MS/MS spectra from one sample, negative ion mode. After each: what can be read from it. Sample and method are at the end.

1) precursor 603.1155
strong (>30%): 125.024 [C6H5O3-] 177.019 [C9H5O4-] 229.050 [C13H9O4-] 231.030 [C12H7O5-] 271.061 [C15H11O5-] 297.041 [C16H9O6-] 451.068 [C23H15O10-] 603.116 [C31H23O13- precursor]
medium (5-30%): 151.040 [C8H7O3-] 161.024 [C9H5O3-] 175.040 [C10H7O3-] 245.046 [C13H9O5-] 315.051 [C16H11O7-] 323.056 [C18H11O6-]
Ion formula probably C31H23O13-. Confidence 0.81. Collision energy 27.5.

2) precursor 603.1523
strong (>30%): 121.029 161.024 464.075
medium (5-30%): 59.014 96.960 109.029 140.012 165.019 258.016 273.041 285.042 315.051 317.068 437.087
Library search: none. No confident formula. Fragments with one fitting formula: 109.029 C6H5O2-, 59.014 C2H3O2-. Collision energy 27.5.

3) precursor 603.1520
strong (>30%): 109.029 [C6H5O2-] 164.012 179.035 [C9H7O4-] 317.066 [C16H13O7-] 449.089 [C24H17O9-] 603.154 [C32H27O12- precursor]
medium (5-30%): 137.024 [C7H5O3-] 139.040 [C7H7O3-] 153.020 [C7H5O4-] 161.024 [C9H5O3-] 165.019 [C8H5O4-] 207.031 [C10H7O5-] 272.032 299.056 [C16H11O6-]
Ion formula probably C32H27O12-. Confidence 0.58. Collision energy 27.5.

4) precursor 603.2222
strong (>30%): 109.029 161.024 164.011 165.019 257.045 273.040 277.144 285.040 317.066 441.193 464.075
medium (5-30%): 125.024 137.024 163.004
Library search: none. No confident formula. Fragments with one fitting formula: 125.024 C6H5O3-, 109.029 C6H5O2-. Collision energy 27.5.

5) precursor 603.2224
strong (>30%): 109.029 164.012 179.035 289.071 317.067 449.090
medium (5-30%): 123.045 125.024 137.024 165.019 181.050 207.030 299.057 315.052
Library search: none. No confident formula. Fragments with one fitting formula: 165.019 C8H5O4-, 125.024 C6H5O3-, 123.045 C7H7O2-, 109.029 C6H5O2-. Collision energy 27.5.

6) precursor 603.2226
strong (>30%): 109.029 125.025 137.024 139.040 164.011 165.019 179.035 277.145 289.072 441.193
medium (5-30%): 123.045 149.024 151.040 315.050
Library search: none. Candidate ion formulas, none certain: C34H35O10-, score 0.27. Fragments with one fitting formula: 165.019 C8H5O4-, 139.040 C7H7O3-, 137.024 C7H5O3-, 125.025 C6H5O3-, 123.045 C7H7O2-, 109.029 C6H5O2-. Collision energy 27.5.

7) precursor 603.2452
strong (>30%): 121.029 [C7H5O2-]
medium (5-30%): 59.014 [C2H3O2-] 179.082 289.071 [C15H13O6-] 361.165 [C20H25O6-] 483.202 [C27H31O8-] 603.241 [C31H39O12- precursor]
weak (<5%): 228.091 559.259
Likely formula C31H40O12 ([M-H]-, ion C31H39O12-). Confidence 0.84. Collision energy 27.5.

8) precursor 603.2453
strong (>30%): 121.030 [C7H5O2-]
medium (5-30%): 59.014 [C2H3O2-] 391.177 [C21H27O7-]
weak (<5%): 109.029 [C6H5O2-] 113.024 [C5H5O3-] 307.155 543.225 [C29H35O10- loss of C2H4O2]
[M+CH3COO]- of C29H36O10; a weak lead is 10-Deacetylbaccatin III, CC(=O)OC12COC1CC(O)C1(C)C(=O)C(O)C3=C(C)C(O)CC(O)(C(OC(=O)c4ccccc4)C21)C3(C)C or something close to it. Likely class: Prenol lipids. Confidence 0.62. Collision energy 27.5.
Possible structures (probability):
  10-Deacetylbaccatin III, CC(=O)OC12COC1CC(O)C1(C)C(=O)C(O)C3=C(C)C(O)CC(O)(C(OC(=O)c4ccccc4)C21)C3(C)C as [M+CH3COO]- (45%)
  CC(=O)OC1C(=O)C2(C)C(O)CC3OCC3(O)C2C(OC(=O)c2ccccc2)C2(O)CC(O)C(C)=C1C2(C)C as [M+CH3COO]- (20%)
  CC(=O)OC1C2=C(C)C(O)C(O)C(O)(C(OC(=O)c3ccccc3)C3C4(OC(C)=O)COC4CC(O)C3(C)C1O)C2(C)C as [M-H]- (7%)
  CC(=O)OC1C2=C(C)C(O)C(OC(=O)c3ccccc3)C(O)(C(O)C3C4(OC(C)=O)COC4CC(O)C3(C)C1O)C2(C)C as [M-H]- (6%)
  CC(=O)OCC1(O)C(O)CC(O)C2(C)C(=O)C(OC(C)=O)C3=C(C)C(O)CC(O)(C(OC(=O)c4ccccc4)C12)C3(C)C as [M-H]- (4%)
  something else (18%)

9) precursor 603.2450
strong (>30%): 121.030 [C7H5O2-]
medium (5-30%): 59.014 [C2H3O2-] 363.145 [C19H23O7-]
weak (<5%): 165.019 255.103
[M+CH3COO]- of C29H36O10; a weak lead is 10-Deacetylbaccatin III, CC(=O)OC12COC1CC(O)C1(C)C(=O)C(O)C3=C(C)C(O)CC(O)(C(OC(=O)c4ccccc4)C21)C3(C)C or something close to it. Confidence 0.62. Collision energy 27.5.
Possible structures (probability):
  10-Deacetylbaccatin III, CC(=O)OC12COC1CC(O)C1(C)C(=O)C(O)C3=C(C)C(O)CC(O)(C(OC(=O)c4ccccc4)C21)C3(C)C as [M+CH3COO]- (45%)
  CC(=O)OC1C(=O)C2(C)C(O)CC3OCC3(O)C2C(OC(=O)c2ccccc2)C2(O)CC(O)C(C)=C1C2(C)C as [M+CH3COO]- (20%)
  CC(=O)OC1C2=C(C)C(O)C(O)C(O)(C(OC(=O)c3ccccc3)C3C4(OC(C)=O)COC4CC(O)C3(C)C1O)C2(C)C as [M-H]- (7%)
  CC(=O)OC1C2=C(C)C(O)C(OC(=O)c3ccccc3)C(O)(C(O)C3C4(OC(C)=O)COC4CC(O)C3(C)C1O)C2(C)C as [M-H]- (6%)
  CC(=O)OCC1(O)C(O)CC(O)C2(C)C(=O)C(OC(C)=O)C3=C(C)C(O)CC(O)(C(OC(=O)c4ccccc4)C12)C3(C)C as [M-H]- (4%)
  something else (18%)

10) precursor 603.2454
strong (>30%): 121.030 [C7H5O2-]
medium (5-30%): 59.014 [C2H3O2-] 391.177 [C21H27O7-]
[M+CH3COO]- of C29H36O10; a weak lead is 10-Deacetylbaccatin III, CC(=O)OC12COC1CC(O)C1(C)C(=O)C(O)C3=C(C)C(O)CC(O)(C(OC(=O)c4ccccc4)C21)C3(C)C or something close to it. Likely class: Prenol lipids. Confidence 0.63. Collision energy 27.5.
Possible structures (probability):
  10-Deacetylbaccatin III, CC(=O)OC12COC1CC(O)C1(C)C(=O)C(O)C3=C(C)C(O)CC(O)(C(OC(=O)c4ccccc4)C21)C3(C)C as [M+CH3COO]- (45%)
  CC(=O)OC1C(=O)C2(C)C(O)CC3OCC3(O)C2C(OC(=O)c2ccccc2)C2(O)CC(O)C(C)=C1C2(C)C as [M+CH3COO]- (20%)
  CC(=O)OC1C2=C(C)C(O)C(O)C(O)(C(OC(=O)c3ccccc3)C3C4(OC(C)=O)COC4CC(O)C3(C)C1O)C2(C)C as [M-H]- (7%)
  CC(=O)OC1C2=C(C)C(O)C(OC(=O)c3ccccc3)C(O)(C(O)C3C4(OC(C)=O)COC4CC(O)C3(C)C1O)C2(C)C as [M-H]- (6%)
  CC(=O)OCC1(O)C(O)CC(O)C2(C)C(=O)C(OC(C)=O)C3=C(C)C(O)CC(O)(C(OC(=O)c4ccccc4)C12)C3(C)C as [M-H]- (4%)
  something else (18%)

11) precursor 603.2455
strong (>30%): 121.030 [C7H5O2-]
medium (5-30%): 59.014 [C2H3O2-] 391.177 [C21H27O7-]
weak (<5%): 109.029 165.020 603.247 [C31H39O12- precursor]
[M+CH3COO]- of C29H36O10; a weak lead is 10-Deacetylbaccatin III, CC(=O)OC12COC1CC(O)C1(C)C(=O)C(O)C3=C(C)C(O)CC(O)(C(OC(=O)c4ccccc4)C21)C3(C)C or something close to it. Confidence 0.63. Collision energy 27.5.
Possible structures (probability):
  10-Deacetylbaccatin III, CC(=O)OC12COC1CC(O)C1(C)C(=O)C(O)C3=C(C)C(O)CC(O)(C(OC(=O)c4ccccc4)C21)C3(C)C as [M+CH3COO]- (45%)
  CC(=O)OC1C(=O)C2(C)C(O)CC3OCC3(O)C2C(OC(=O)c2ccccc2)C2(O)CC(O)C(C)=C1C2(C)C as [M+CH3COO]- (20%)
  CC(=O)OC1C2=C(C)C(O)C(O)C(O)(C(OC(=O)c3ccccc3)C3C4(OC(C)=O)COC4CC(O)C3(C)C1O)C2(C)C as [M-H]- (7%)
  CC(=O)OC1C2=C(C)C(O)C(OC(=O)c3ccccc3)C(O)(C(O)C3C4(OC(C)=O)COC4CC(O)C3(C)C1O)C2(C)C as [M-H]- (6%)
  CC(=O)OCC1(O)C(O)CC(O)C2(C)C(=O)C(OC(C)=O)C3=C(C)C(O)CC(O)(C(OC(=O)c4ccccc4)C12)C3(C)C as [M-H]- (4%)
  something else (18%)

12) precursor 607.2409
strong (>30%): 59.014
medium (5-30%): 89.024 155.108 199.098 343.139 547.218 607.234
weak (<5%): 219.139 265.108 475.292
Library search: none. Candidate ion formulas, none certain: C30H39O13-, score 0.41. Fragments with one fitting formula: 155.108 C9H15O2-, 89.024 C3H5O3-, 59.014 C2H3O2-. Collision energy 27.5.

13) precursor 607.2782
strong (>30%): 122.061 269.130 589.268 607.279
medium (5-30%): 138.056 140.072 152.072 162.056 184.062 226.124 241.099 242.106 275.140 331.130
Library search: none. Candidate ion formulas, none certain: C32H39N4O8-, score 0.17. Precursor loses H2O to 589.268. Fragments with one fitting formula: 152.072 C8H10NO2-, 140.072 C7H10NO2-, 138.056 C7H8NO2-, 122.061 C7H8NO-. Collision energy 27.5.

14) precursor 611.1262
strong (>30%): 316.023 [C15H8O8-•] 611.126 [C26H27O17- precursor]
medium (5-30%): 178.999 270.017 271.025 287.020 317.030 [C15H9O8-]
weak (<5%): 151.004
[M-H]- of C26H28O17; a weak lead is O=c1c(OC2OCC(O)C(O)C2OC2OC(CO)C(O)C(O)C2O)c(-c2cc(O)c(O)c(O)c2)oc2cc(O)cc(O)c12 or something close to it. Likely class: Flavonoids. Confidence 0.52. Collision energy 27.5.

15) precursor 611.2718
strong (>30%): 59.014 [C2H3O2-]
medium (5-30%): 155.108 [C9H15O2-] 480.180
Ion formula probably C30H43O13-. Confidence 0.64. Collision energy 27.5.

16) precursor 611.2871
strong (>30%): 177.019 [C9H5O4-] 611.287 [C34H43O10- precursor]
medium (5-30%): 145.030 [C9H5O2-] 163.040 [C9H7O3-]
weak (<5%): 119.050 [C8H7O-] 133.030
Ion formula probably C34H43O10-. Confidence 0.51. Collision energy 27.5.

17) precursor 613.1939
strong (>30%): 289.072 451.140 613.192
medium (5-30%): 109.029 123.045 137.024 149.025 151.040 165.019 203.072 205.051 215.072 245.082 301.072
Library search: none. Candidate ion formulas, none certain: C31H33O13-, score 0.37; C32H29N4O9-, score 0.09. Fragments with one fitting formula: 123.045 C7H7O2-, 109.029 C6H5O2-. Collision energy 27.5.

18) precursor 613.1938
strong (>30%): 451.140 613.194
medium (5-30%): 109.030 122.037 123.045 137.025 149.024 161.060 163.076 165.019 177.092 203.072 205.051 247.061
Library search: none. Candidate ion formulas, none certain: C31H33O13-, score 0.45. Precursor loses C6H10O5 to 451.140. Fragments with one fitting formula: 165.019 C8H5O4-, 149.024 C8H5O3-, 123.045 C7H7O2-, 109.030 C6H5O2-. Collision energy 27.5.

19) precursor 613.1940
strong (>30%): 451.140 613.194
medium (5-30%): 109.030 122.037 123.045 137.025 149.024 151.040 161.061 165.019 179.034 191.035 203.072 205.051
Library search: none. Candidate ion formulas, none certain: C31H33O13-, score 0.37. Precursor loses C6H10O5 to 451.140. Fragments with one fitting formula: 151.040 C8H7O3-, 123.045 C7H7O2-, 109.030 C6H5O2-. Collision energy 27.5.

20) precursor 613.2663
strong (>30%): 121.030 [C7H5O2-]
Ion formula probably C33H41O11-. Confidence 0.51. Collision energy 27.5.

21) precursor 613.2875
strong (>30%): 59.014 [C2H3O2-]
medium (5-30%): 553.266 [C28H41O11- loss of C2H4O2]
Ion formula probably C30H45O13-. Confidence 0.83. Collision energy 27.5.

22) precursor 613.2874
strong (>30%): 59.014 [C2H3O2-] 511.255 [C26H39O10-]
medium (5-30%): 81.035 [C5H5O-] 391.212 [C22H31O6-]
weak (<5%): 221.118 243.140 [C16H19O2-] 283.170 313.182
Ion formula probably C30H45O13-. Confidence 0.90. Collision energy 27.5.

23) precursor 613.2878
strong (>30%): 59.014 [C2H3O2-]
weak (<5%): 553.267 [C28H41O11- loss of C2H4O2]
Ion formula probably C30H45O13-. Confidence 0.83. Collision energy 27.5.

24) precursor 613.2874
strong (>30%): 59.014 [C2H3O2-]
medium (5-30%): 553.263
Ion formula probably C30H45O13-. Confidence 0.83. Collision energy 27.5.

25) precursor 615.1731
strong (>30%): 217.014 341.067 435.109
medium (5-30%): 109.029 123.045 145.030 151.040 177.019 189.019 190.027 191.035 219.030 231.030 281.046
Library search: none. Candidate ion formulas, none certain: C30H31O14-, score 0.56. The first would be C30H32O14 as [M-H]-. Assuming C30H31O14-: fragments: 435.109 C24H19O8-, 341.067 C18H13O7-, 281.046 C16H9O5-, 231.030 C12H7O5-, 219.030 C11H7O5-, 191.035 C10H7O4-, 177.019 C9H5O4-, 151.040 C8H7O3-, 145.030 C9H5O2-, 123.045 C7H7O2-, 109.029 C6H5O2-. Precursor loses C6H12O6 to 435.109. Collision energy 27.5.

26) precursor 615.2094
strong (>30%): 165.019 [C8H5O4-] 167.035 [C8H7O4-] 615.210 [C31H35O13- precursor]
medium (5-30%): 59.014 [C2H3O2-] 109.029 [C6H5O2-] 137.024 [C7H5O3-] 139.040 [C7H7O3-] 203.072 [C12H11O3-] 205.051 [C11H9O4-] 245.082 [C14H13O4-] 267.066 [C16H11O4-] 285.041 [C15H9O6-] 289.072 [C15H13O6-] 299.055
Ion formula probably C31H35O13-. Confidence 0.58. Collision energy 27.5.

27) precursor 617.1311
strong (>30%): 109.030 [C6H5O2-] 153.019 [C7H5O4-] 165.019 [C8H5O4-] 617.134 [C32H25O13- precursor]
medium (5-30%): 97.030 [C5H5O2-] 167.035 [C8H7O4-] 283.025 285.040 [C15H9O6-] 296.033 331.047 [C16H11O8-] 451.104 [C24H19O9-] 479.102
weak (<5%): 179.035 [C9H7O4-] 271.062
Ion formula probably C32H25O13-. Confidence 0.66. Collision energy 27.5.

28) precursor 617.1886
strong (>30%): 617.188 [C30H33O14- precursor]
medium (5-30%): 59.014 [C2H3O2-] 71.014 [C3H3O2-] 89.025 [C3H5O3-] 101.025 [C4H5O3-] 116.928 121.030 [C7H5O2-] 125.024 [C6H5O3-] 137.024 [C7H5O3-] 165.020 [C8H5O4-] 188.048 [C11H8O3-•] 423.166 [C21H27O9-] 451.160 599.177 [C30H31O13- loss of H2O]
Ion formula probably C30H33O14-. Confidence 0.63. Collision energy 27.5.

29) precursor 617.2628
strong (>30%): 239.119 [C15H15N2O-] 308.177 [C19H22N3O-] 362.188 [C22H24N3O2-] 380.198 [C22H26N3O3-] 587.251 [C32H35N4O7- loss of CH2O] 617.259 [C33H37N4O8- precursor]
medium (5-30%): 125.024 [C6H5O3-] 136.077 [C8H10NO-] 199.088 [C12H11N2O-] 213.140 [C14H17N2-] 289.072 [C15H13O6-] 336.208 [C21H26N3O-] 406.176 [C23H24N3O4-] 424.188 [C23H26N3O5-]
Likely formula C33H38N4O8 ([M-H]-, ion C33H37N4O8-). Confidence 0.86. Collision energy 27.5.

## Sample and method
Study organism: Taxus wallichiana var. chinensis
Mass spectrometer: Q Exactive
Project: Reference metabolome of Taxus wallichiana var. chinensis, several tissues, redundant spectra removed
